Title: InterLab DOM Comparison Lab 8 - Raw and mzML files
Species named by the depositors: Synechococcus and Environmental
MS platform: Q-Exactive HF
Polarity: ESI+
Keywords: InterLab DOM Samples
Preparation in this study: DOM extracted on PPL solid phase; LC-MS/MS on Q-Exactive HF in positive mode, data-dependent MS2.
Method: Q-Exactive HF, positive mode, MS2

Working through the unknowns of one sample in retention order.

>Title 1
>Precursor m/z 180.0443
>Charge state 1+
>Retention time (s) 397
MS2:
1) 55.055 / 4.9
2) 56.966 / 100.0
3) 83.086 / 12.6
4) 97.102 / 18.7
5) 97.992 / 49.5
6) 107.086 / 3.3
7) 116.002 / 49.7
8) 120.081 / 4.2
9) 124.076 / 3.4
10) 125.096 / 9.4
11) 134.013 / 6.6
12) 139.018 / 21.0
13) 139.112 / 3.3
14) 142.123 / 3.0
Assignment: Likely calcium adduct ion: CaC6H10N3O+. (p = 0.90)

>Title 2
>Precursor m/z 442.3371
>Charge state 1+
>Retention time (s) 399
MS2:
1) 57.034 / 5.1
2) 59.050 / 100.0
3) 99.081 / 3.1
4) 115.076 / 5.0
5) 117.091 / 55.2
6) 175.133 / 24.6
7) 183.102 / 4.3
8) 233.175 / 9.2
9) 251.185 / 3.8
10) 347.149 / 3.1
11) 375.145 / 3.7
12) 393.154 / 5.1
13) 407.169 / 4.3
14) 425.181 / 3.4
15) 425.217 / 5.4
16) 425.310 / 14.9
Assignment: [M+NH4]+ of C21H44O8, probably PPG (7), CC(O)COC(C)COC(C)COC(C)COC(C)COC(C)COC(C)CO. Likely class: Organooxygen compounds. (p = 0.83).
Candidates for C21H44O8 [M+NH4]+, with the chance of each: PPG (7), CC(O)COC(C)COC(C)COC(C)COC(C)COC(C)COC(C)CO: 0.83; CC(O)COCC(C)OCC(C)OCC(C)OCC(C)OCC(C)OCC(C)O: 0.03; something else: 0.14
Peak assignments: m/z 57.034 C3H5O+; m/z 59.050 C3H7O+; m/z 115.076 C6H11O2+; m/z 117.091 C6H13O2+; m/z 175.133 C9H19O3+; m/z 183.102 C10H15O3+; m/z 233.175 C12H25O4+; m/z 425.310 C21H45O8+ (loss of NH3)

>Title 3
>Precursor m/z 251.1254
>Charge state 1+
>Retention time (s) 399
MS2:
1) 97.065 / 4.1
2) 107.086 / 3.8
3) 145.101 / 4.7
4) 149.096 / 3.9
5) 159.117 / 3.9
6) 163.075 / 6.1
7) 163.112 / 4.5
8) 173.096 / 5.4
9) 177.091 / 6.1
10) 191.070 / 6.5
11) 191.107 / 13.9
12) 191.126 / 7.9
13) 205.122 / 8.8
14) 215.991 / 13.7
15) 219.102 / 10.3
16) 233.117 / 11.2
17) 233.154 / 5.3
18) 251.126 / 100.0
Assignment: Best ion formula, uncertain: C12H20NaO4+. (p = 0.60).
Peak assignments: m/z 97.065 C6H9O+; m/z 107.086 C8H11+; m/z 145.101 C11H13+; m/z 149.096 C10H13O+; m/z 159.117 C12H15+ (loss of H5NaO4); m/z 163.075 C10H11O2+ (loss of C2H9NaO2); m/z 163.112 C11H15O+ (loss of CH5NaO3); m/z 173.096 C12H13O+ (loss of H7NaO3); m/z 177.091 C11H13O2+ (loss of CH7NaO2); m/z 191.107 C12H15O2+ (loss of H5NaO2); m/z 251.126 C12H20NaO4+ (precursor)

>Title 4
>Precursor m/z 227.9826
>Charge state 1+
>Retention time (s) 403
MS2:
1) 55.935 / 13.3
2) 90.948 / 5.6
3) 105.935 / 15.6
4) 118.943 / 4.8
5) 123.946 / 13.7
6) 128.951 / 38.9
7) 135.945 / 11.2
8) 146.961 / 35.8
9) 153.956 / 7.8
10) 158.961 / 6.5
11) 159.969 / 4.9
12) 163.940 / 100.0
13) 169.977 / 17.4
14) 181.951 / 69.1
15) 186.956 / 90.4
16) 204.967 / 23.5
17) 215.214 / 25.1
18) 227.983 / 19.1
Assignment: Likely inorganic or metal-containing ion. (p = 0.80)

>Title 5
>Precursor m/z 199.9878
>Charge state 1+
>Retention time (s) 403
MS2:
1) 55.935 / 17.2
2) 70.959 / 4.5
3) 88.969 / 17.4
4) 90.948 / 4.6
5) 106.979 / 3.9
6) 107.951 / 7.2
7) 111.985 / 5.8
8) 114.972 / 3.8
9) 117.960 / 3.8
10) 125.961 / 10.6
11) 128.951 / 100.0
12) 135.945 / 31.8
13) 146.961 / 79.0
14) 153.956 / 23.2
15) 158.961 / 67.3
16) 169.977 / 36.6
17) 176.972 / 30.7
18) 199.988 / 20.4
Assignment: Likely inorganic or metal-containing ion. (p = 0.80)

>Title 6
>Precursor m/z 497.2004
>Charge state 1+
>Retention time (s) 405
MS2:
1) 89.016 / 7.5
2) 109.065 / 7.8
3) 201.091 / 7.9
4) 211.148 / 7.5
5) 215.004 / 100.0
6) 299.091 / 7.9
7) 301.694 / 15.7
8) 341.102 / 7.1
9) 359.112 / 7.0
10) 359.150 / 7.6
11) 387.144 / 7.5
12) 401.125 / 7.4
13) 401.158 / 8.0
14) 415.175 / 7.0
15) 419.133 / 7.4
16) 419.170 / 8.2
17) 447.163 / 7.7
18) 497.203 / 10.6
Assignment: Fragments with one fitting formula: 109.065 C7H9O+. No formula scored well. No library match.

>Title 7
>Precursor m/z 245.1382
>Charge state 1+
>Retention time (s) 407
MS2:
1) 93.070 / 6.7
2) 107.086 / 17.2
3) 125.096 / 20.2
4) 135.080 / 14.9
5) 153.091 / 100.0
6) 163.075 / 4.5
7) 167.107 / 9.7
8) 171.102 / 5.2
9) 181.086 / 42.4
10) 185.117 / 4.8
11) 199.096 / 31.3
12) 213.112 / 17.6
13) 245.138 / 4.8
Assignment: [M+H]+ of C12H20O5; a weak lead is dimethyl 4-oxodecanedioate, COC(=O)CCCCCC(=O)CCC(=O)OC or something close to it. (p = 0.52).
Candidates for C12H20O5 [M+H]+, with the chance of each: dimethyl 4-oxodecanedioate, COC(=O)CCCCCC(=O)CCC(=O)OC: 0.38; dimethyl 5-oxodecanedioate, COC(=O)CCCCC(=O)CCCC(=O)OC: 0.04; dimethyl 2-(3-oxobutyl)hexanedioate, COC(=O)CCCC(CCC(C)=O)C(=O)OC: 0.03; something else: 0.55
Peak assignments: m/z 93.070 C7H9+; m/z 107.086 C8H11+; m/z 125.096 C8H13O+; m/z 135.080 C9H11O+; m/z 153.091 C9H13O2+ (loss of C3H8O3); m/z 163.075 C10H11O2+ (loss of C2H10O3); m/z 167.107 C10H15O2+ (loss of C2H6O3); m/z 171.102 C9H15O3+ (loss of C3H6O2); m/z 181.086 C10H13O3+ (loss of C2H8O2); m/z 185.117 C10H17O3+ (loss of C2H4O2); m/z 199.096 C10H15O4+ (loss of C2H6O); m/z 213.112 C11H17O4+ (loss of CH4O); m/z 245.138 C12H21O5+ (precursor)

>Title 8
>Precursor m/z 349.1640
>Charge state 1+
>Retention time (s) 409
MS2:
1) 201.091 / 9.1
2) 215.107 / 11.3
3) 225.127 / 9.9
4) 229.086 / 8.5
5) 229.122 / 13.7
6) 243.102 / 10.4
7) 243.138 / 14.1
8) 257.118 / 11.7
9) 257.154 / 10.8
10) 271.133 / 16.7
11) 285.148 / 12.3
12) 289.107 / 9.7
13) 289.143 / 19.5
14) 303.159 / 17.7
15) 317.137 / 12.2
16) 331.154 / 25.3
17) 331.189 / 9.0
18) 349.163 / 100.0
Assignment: Mass differences fit H2O to 331.154, CH2O2 to 303.159, C2H4O2 to 289.143, CH2O2 + H2O to 285.148. No formula scored well. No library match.

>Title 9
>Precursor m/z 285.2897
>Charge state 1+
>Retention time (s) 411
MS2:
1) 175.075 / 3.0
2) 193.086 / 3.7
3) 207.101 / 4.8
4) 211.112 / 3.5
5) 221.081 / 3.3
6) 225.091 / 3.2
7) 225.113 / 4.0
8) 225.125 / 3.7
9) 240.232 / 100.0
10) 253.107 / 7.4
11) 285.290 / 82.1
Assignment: [M+H]+ of C17H36N2O; probably N-[3-(Dimethylamino)propyl]dodecanamide, CCCCCCCCCCCC(=O)NCCCN(C)C or a near isomer. (p = 0.76).
Candidates for C17H36N2O [M+H]+, with the chance of each: N-[3-(Dimethylamino)propyl]dodecanamide, CCCCCCCCCCCC(=O)NCCCN(C)C: 0.20; something else: 0.80
Peak assignments: m/z 240.232 C15H30NO+ (loss of C2H7N); m/z 285.290 C17H37N2O+ (precursor)

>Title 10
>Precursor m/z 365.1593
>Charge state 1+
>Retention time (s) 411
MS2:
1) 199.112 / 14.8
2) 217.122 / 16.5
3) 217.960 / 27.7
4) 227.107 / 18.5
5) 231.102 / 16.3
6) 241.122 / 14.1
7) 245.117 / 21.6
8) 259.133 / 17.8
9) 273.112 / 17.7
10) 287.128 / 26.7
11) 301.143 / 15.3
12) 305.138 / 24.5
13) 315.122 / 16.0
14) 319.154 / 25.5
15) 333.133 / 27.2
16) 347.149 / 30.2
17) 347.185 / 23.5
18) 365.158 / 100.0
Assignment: Likely formula C19H24O7 ([M+H]+, ion C19H25O7+). (p = 0.88).
Peak assignments: m/z 199.112 C14H15O+; m/z 217.122 C14H17O2+; m/z 227.107 C15H15O2+; m/z 231.102 C14H15O3+; m/z 241.122 C16H17O2+; m/z 245.117 C15H17O3+; m/z 259.133 C16H19O3+; m/z 273.112 C16H17O4+ (loss of C3H8O3); m/z 287.128 C17H19O4+ (loss of C2H6O3); m/z 301.143 C18H21O4+ (loss of CH2O2 + H2O); m/z 305.138 C17H21O5+ (loss of C2H4O2); m/z 315.122 C18H19O5+ (loss of CH6O2); m/z 319.154 C18H23O5+ (loss of CH2O2); m/z 347.149 C19H23O6+ (loss of H2O); m/z 365.158 C19H25O7+ (precursor)

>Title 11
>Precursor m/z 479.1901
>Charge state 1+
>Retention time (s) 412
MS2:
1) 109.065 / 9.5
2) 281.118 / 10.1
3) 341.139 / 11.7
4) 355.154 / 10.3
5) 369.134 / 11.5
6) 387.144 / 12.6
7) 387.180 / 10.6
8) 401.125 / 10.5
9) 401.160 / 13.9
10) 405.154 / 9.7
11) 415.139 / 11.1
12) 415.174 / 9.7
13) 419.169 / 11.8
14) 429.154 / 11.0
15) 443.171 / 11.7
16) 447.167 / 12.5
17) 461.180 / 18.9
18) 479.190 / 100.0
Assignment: Best ion formula, uncertain: C24H31O10+. (p = 0.84).
Peak assignments: m/z 109.065 C7H9O+; m/z 281.118 C18H17O3+; m/z 341.139 C20H21O5+; m/z 355.154 C21H23O5+; m/z 369.134 C21H21O6+; m/z 387.144 C21H23O7+ (loss of C3H8O3); m/z 387.180 C22H27O6+ (loss of C2H4O4); m/z 401.125 C21H21O8+ (loss of C3H10O2); m/z 401.160 C22H25O7+ (loss of C2H6O3); m/z 405.154 C21H25O8+ (loss of C3H6O2); m/z 415.139 C22H23O8+ (loss of C2H8O2); m/z 429.154 C23H25O8+ (loss of CH6O2); m/z 443.171 C24H27O8+ (loss of 2 H2O); m/z 447.167 C23H27O9+ (loss of CH4O); m/z 461.180 C24H29O9+ (loss of H2O); m/z 479.190 C24H31O10+ (precursor)

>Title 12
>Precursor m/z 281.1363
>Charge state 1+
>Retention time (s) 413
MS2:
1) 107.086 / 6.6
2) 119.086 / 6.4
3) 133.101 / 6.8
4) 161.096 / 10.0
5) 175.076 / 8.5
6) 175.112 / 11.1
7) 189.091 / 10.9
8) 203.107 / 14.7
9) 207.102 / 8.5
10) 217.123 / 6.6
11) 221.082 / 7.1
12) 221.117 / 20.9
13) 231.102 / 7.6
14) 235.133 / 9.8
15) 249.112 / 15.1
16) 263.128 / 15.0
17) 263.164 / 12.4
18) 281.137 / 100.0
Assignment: Likely formula C13H22O5 ([M+Na]+, ion C13H22NaO5+). This ion alone may not settle the call. (p = 0.87).
Peak assignments: m/z 107.086 C8H11+; m/z 119.086 C9H11+; m/z 133.101 C10H13+; m/z 161.096 C11H13O+; m/z 175.076 C11H11O2+; m/z 175.112 C12H15O+; m/z 189.091 C12H13O2+ (loss of CH9NaO3); m/z 203.107 C13H15O2+ (loss of H7NaO3); m/z 207.102 C12H15O3+ (loss of CH7NaO2); m/z 221.117 C13H17O3+ (loss of H5NaO2); m/z 281.137 C13H22NaO5+ (precursor)

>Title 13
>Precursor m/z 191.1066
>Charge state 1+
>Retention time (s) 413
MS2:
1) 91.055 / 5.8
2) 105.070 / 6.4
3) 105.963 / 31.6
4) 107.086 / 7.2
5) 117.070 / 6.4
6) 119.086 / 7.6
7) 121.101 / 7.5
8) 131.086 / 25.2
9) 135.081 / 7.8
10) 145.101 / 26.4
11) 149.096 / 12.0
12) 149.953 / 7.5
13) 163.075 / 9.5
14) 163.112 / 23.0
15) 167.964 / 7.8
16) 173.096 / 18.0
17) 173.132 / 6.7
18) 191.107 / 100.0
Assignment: Composition C12H15O2+; not identified further. (p = 1.00).
Peak assignments: m/z 91.055 C7H7+; m/z 105.070 C8H9+ (loss of C4H6O2); m/z 107.086 C8H11+ (loss of C4H4O2); m/z 117.070 C9H9+ (loss of C3H6O2); m/z 119.086 C9H11+ (loss of C3H4O2); m/z 121.101 C9H13+ (loss of C3H2O2); m/z 131.086 C10H11+ (loss of C2H4O2); m/z 135.081 C9H11O+ (loss of C3H4O); m/z 145.101 C11H13+ (loss of CH2O2); m/z 149.096 C10H13O+ (loss of C2H2O); m/z 163.075 C10H11O2+ (loss of C2H4); m/z 163.112 C11H15O+ (loss of CO); m/z 173.096 C12H13O+ (loss of H2O); m/z 191.107 C12H15O2+ (precursor)

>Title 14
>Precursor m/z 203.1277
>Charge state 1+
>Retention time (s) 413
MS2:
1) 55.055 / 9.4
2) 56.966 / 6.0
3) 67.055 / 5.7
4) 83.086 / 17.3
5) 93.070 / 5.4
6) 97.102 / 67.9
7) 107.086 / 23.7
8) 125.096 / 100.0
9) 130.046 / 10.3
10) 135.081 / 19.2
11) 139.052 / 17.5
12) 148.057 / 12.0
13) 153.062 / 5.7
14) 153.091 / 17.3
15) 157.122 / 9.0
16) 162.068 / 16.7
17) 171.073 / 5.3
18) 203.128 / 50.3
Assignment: [M+H]+ of C10H18O4; a weak lead is COC(=O)CCCCCCCC(=O)O or something close to it. (p = 0.51).
Candidates for C10H18O4 [M+H]+, with the chance of each: COC(=O)CCCCCCCC(=O)O: 0.38; Sebacic acid, O=C(O)CCCCCCCCC(=O)O: 0.09; something else: 0.53
Peak assignments: m/z 55.055 C4H7+; m/z 67.055 C5H7+; m/z 83.086 C6H11+; m/z 93.070 C7H9+; m/z 97.102 C7H13+; m/z 107.086 C8H11+ (loss of C2H8O4); m/z 125.096 C8H13O+ (loss of C2H6O3); m/z 135.081 C9H11O+ (loss of CH8O3); m/z 153.091 C9H13O2+ (loss of CH6O2); m/z 157.122 C9H17O2+ (loss of CH2O2); m/z 203.128 C10H19O4+ (precursor)

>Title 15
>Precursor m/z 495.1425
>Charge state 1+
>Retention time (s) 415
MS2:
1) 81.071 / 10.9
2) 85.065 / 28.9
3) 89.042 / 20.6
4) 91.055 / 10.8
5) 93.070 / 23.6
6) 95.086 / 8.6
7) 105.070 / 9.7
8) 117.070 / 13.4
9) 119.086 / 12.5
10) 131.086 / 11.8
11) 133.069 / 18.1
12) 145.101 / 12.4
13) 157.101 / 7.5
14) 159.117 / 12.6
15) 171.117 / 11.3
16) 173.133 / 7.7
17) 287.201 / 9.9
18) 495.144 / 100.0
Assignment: Fragments with one fitting formula: 173.133 C13H17+, 171.117 C13H15+, 157.101 C12H13+, 145.101 C11H13+, 131.086 C10H11+, 119.086 C9H11+, 117.070 C9H9+, 105.070 C8H9+, 95.086 C7H11+, 93.070 C7H9+, 91.055 C7H7+, 85.065 C5H9O+. Candidate ion formulas, none certain: C22H27N2O9S+ 0.30. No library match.

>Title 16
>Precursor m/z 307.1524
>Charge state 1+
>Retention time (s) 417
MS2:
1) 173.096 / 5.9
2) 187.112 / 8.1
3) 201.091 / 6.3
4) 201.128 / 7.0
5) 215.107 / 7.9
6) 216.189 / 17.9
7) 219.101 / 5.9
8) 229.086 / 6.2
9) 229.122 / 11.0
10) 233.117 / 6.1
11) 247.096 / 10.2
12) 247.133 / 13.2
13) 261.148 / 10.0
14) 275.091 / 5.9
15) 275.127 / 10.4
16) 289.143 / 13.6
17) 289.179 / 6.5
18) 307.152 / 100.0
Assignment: Mass differences fit H2O to 289.143, CH4O to 275.127, CH2O2 to 261.148, C2H4O2 to 247.133. No formula scored well. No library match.

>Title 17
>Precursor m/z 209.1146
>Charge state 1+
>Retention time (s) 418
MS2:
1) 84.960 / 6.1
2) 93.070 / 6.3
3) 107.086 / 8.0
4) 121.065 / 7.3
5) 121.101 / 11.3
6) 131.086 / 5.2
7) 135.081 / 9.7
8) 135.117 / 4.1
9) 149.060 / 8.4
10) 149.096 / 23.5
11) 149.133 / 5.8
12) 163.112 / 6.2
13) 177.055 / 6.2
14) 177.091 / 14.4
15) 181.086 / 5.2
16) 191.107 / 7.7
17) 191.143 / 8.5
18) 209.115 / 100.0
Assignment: Likely formula C10H18O3 ([M+Na]+, ion C10H18NaO3+). (p = 0.72).
Peak assignments: m/z 93.070 C7H9+; m/z 107.086 C8H11+; m/z 121.065 C8H9O+ (loss of C2H9NaO2); m/z 121.101 C9H13+ (loss of CH5NaO3); m/z 131.086 C10H11+ (loss of H7NaO3); m/z 135.081 C9H11O+ (loss of CH7NaO2); m/z 135.117 C10H15+ (loss of H3NaO3); m/z 149.096 C10H13O+ (loss of H5NaO2); m/z 209.115 C10H18NaO3+ (precursor)

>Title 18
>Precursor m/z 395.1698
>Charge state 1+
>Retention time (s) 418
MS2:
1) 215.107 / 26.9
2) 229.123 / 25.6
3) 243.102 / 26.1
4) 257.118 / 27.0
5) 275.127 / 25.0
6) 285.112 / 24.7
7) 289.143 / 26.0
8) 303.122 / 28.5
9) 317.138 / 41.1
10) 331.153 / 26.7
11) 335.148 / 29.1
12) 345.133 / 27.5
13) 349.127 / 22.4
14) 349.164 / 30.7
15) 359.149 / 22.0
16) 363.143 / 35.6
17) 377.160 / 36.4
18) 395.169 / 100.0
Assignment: Likely formula C20H26O8 ([M+H]+, ion C20H27O8+). (p = 0.93).
Peak assignments: m/z 215.107 C14H15O2+; m/z 229.123 C15H17O2+; m/z 243.102 C15H15O3+; m/z 257.118 C16H17O3+; m/z 285.112 C17H17O4+; m/z 345.133 C19H21O6+ (loss of CH6O2); m/z 349.164 C19H25O6+ (loss of CH2O2); m/z 359.149 C20H23O6+ (loss of 2 H2O); m/z 377.160 C20H25O7+ (loss of H2O); m/z 395.169 C20H27O8+ (precursor)

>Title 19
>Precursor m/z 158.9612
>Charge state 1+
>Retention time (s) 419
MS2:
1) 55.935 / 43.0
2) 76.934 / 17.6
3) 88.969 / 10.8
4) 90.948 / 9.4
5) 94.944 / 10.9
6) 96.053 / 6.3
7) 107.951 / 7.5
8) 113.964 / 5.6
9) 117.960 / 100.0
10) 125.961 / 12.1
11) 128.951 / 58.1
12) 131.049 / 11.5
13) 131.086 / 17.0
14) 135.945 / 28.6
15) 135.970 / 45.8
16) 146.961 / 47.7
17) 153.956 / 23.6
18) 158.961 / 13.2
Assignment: Likely inorganic or metal-containing ion. (p = 0.80)

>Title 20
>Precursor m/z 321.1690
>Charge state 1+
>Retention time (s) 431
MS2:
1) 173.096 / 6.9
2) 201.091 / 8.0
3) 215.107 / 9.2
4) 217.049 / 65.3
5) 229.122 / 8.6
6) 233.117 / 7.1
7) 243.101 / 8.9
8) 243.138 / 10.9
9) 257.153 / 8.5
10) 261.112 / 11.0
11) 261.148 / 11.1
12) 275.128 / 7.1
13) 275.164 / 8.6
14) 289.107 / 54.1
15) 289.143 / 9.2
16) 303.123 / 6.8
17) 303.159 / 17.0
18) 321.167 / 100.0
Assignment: Mass differences fit H2O to 303.159, CH4O to 289.143, CH2O2 to 275.164, C2H4O2 to 261.148. No formula scored well. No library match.

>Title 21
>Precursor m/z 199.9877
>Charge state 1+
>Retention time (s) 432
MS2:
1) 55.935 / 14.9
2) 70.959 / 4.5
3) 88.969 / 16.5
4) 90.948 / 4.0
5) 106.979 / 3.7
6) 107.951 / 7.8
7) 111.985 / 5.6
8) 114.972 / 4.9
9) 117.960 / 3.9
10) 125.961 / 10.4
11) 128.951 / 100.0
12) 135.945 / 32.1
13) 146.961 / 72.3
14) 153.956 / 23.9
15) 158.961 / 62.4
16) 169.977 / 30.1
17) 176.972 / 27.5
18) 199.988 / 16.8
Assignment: Likely inorganic or metal-containing ion. (p = 0.80)

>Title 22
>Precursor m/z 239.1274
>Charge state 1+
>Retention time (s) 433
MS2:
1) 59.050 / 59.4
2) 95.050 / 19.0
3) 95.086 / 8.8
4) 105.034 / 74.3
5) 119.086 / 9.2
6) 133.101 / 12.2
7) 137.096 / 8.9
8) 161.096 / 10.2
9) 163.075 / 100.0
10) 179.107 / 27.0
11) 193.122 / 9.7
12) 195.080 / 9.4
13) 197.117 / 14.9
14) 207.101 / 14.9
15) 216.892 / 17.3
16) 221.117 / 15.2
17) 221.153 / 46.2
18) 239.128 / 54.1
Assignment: Likely formula C13H18O4 ([M+H]+, ion C13H19O4+). Likely class: Benzene and substituted derivatives. (p = 0.87).
Peak assignments: m/z 59.050 C3H7O+; m/z 95.050 C6H7O+; m/z 95.086 C7H11+; m/z 105.034 C7H5O+; m/z 119.086 C9H11+; m/z 133.101 C10H13+; m/z 137.096 C9H13O+; m/z 161.096 C11H13O+ (loss of C2H6O3); m/z 163.075 C10H11O2+ (loss of C3H8O2); m/z 179.107 C11H15O2+ (loss of C2H4O2); m/z 193.122 C12H17O2+ (loss of CH2O2); m/z 197.117 C11H17O3+ (loss of C2H2O); m/z 207.101 C12H15O3+ (loss of CH4O); m/z 221.117 C13H17O3+ (loss of H2O); m/z 239.128 C13H19O4+ (precursor)

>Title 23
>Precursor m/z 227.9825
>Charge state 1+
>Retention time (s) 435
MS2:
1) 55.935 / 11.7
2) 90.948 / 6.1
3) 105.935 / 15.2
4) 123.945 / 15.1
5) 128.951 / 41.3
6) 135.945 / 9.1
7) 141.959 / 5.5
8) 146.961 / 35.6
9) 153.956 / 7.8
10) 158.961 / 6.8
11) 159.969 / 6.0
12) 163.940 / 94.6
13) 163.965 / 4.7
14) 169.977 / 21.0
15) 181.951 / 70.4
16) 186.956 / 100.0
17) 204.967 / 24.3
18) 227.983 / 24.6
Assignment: Likely inorganic or metal-containing ion. (p = 0.80)

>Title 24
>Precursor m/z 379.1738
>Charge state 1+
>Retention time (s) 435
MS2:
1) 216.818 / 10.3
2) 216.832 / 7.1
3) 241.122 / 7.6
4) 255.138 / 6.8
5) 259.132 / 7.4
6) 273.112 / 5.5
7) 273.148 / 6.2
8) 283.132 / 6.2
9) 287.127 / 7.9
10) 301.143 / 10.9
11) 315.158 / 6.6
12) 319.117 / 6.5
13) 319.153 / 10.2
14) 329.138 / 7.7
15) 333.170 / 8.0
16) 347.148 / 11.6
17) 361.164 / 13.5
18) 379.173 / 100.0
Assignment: Mass differences fit H2O to 361.164, CH4O to 347.148, CH2O2 to 333.170, C2H4O2 to 319.153. Candidate ion formulas, none certain: C19H24N4NaO3+ 0.10. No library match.

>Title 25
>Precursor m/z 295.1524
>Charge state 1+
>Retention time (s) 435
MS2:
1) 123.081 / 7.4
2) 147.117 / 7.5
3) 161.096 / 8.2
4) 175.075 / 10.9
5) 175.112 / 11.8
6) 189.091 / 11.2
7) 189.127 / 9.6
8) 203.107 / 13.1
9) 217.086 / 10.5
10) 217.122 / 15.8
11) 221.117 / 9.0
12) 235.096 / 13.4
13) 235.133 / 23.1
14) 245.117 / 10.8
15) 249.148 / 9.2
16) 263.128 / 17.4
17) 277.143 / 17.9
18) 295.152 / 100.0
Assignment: Mass differences fit H2O to 277.143, CH4O to 263.128, CH2O2 to 249.148, C2H4O2 to 235.133. Fragments with one fitting formula: 147.117 C11H15+, 123.081 C8H11O+. No formula scored well. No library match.
